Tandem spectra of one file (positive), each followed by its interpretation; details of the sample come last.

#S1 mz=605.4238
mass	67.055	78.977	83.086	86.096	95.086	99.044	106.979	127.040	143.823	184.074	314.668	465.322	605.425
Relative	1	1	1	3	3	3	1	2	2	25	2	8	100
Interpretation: By mass alone: 127.040 C6H7O3+, 99.044 C5H7O2+, 95.086 C7H11+, 86.096 C5H12N+, 83.086 C6H11+, 67.055 C5H7+. RT = 6.9 min

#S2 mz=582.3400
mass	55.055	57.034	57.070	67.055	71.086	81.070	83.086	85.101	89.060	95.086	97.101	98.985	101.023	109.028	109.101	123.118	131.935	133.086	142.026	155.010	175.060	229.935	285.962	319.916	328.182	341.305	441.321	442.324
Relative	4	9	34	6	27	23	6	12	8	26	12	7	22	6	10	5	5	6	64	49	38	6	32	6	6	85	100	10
assignment	-	C3H5O+	C4H9+	C5H7+	C5H11+	C6H9+	C6H11+	C6H13+	C4H9O2+	C7H11+	C7H13+	H4O4P+	C4H5O3+	C6H5O2+	C8H13+	C9H15+	-	C6H13O3+	C2H9NO4P+	C3H8O5P+	C7H11O5+	C2HNO10P+	-	-	-	C21H41O3+	C25H45O6+ (C2H8NO4P lost)	-
Interpretation: Tentatively the lipid PE 22:1;O2 (C27H52NO10P, [M+H]+). Estimated probability 0.87. RT = 7.0 min

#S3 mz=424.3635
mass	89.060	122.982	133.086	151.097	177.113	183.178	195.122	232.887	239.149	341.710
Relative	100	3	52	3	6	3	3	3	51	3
assignment	-	-	-	-	-	-	-	-	C10H23O6+ (C12H27N lost)	-
Interpretation: Likely Laureth-5, CCCCCCCCCCCCOCCOCCOCCOCCOCCO or a close isomer (C22H46O6, [M+NH4]+). Likely class: Organooxygen compounds. Estimated probability 0.77. RT = 7.0 min.
Structure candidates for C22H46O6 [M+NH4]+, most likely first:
  49% Laureth-5, CCCCCCCCCCCCOCCOCCOCCOCCOCCO
  17% CCCCCCCCCCC(C)OCCOCCOCCOCCOCCO
  9% CCCCCCCCCC(CC)OCCOCCOCCOCCOCCO
  4% CCCCCCCC(CCCC)OCCOCCOCCOCCOCCO
  21% other

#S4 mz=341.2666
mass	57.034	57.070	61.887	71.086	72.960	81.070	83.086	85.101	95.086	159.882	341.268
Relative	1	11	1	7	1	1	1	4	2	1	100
assignment	C3H5O+	C4H9+	-	C5H11+	-	C6H9+	C6H11+	C6H13+	C7H11+	-	C18H38NaO4+ (precursor)
Interpretation: [M+Na]+ of C18H38O4; a weak lead is Triethylene Glycol Monododecyl Ether, CCCCCCCCCCCCOCCOCCOCCO or something close to it. Another ion of the same compound would help confirm this. Estimated probability 0.59. RT = 7.0 min

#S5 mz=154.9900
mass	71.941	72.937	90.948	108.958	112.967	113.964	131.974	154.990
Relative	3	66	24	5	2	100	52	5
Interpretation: Reads as inorganic or metal-containing ion. Estimated probability 0.80. RT = 7.0 min

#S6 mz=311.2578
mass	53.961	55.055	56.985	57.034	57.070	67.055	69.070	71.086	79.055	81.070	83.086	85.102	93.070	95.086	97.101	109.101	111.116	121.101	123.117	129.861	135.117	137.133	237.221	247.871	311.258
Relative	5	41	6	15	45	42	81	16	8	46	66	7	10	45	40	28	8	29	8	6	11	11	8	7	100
assignment	-	C4H7+	-	C3H5O+	C4H9+	C5H7+	C5H9+	C5H11+	C6H7+	C6H9+	C6H11+	C6H13+	C7H9+	C7H11+	C7H13+	C8H13+	C8H15+	C9H13+ (C10H22O3 lost)	C9H15+ (C10H20O3 lost)	-	C10H15+ (C9H20O3 lost)	C10H17+ (C9H18O3 lost)	C16H29O+ (C3H6O2 lost)	-	C19H35O3+ (precursor)
Interpretation: Likely formula C19H36O4 ([M+H-H2O]+, ion C19H35O3+). Likely class: Glycerolipids. Estimated probability 0.88. RT = 7.0 min

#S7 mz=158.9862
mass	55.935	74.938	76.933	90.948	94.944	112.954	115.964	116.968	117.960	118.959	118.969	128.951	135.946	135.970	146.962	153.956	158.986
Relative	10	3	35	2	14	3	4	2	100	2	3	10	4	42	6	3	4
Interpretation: Reads as inorganic or metal-containing ion. Estimated probability 0.80. RT = 7.1 min

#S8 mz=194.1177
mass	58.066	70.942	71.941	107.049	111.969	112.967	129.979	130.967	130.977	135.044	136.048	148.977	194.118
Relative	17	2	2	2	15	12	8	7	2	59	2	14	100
assignment	C3H8N+ (C8H8O2 lost)	-	-	-	-	-	-	-	-	C8H7O2+ (C3H9N lost)	-	-	C11H16NO2+ (precursor)
Interpretation: Likely formula C11H16NO2 ([M]+, ion C11H16NO2+). Estimated probability 0.75. RT = 7.1 min.
Structure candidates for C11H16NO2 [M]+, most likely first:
  52% (4-carboxyphenyl)methyl-trimethylazanium, C[N+](C)(C)Cc1ccc(C(=O)O)cc1
  48% other

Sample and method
Organism or sample type: Mus musculus
Mass spectrometer: Q Exactive
Study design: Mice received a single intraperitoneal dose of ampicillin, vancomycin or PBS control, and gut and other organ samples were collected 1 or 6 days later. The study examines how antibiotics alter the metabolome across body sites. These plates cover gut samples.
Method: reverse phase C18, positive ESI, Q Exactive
Extract: methanol-water (1:1)
Study: ABX 3D Mouse Plates 1-16
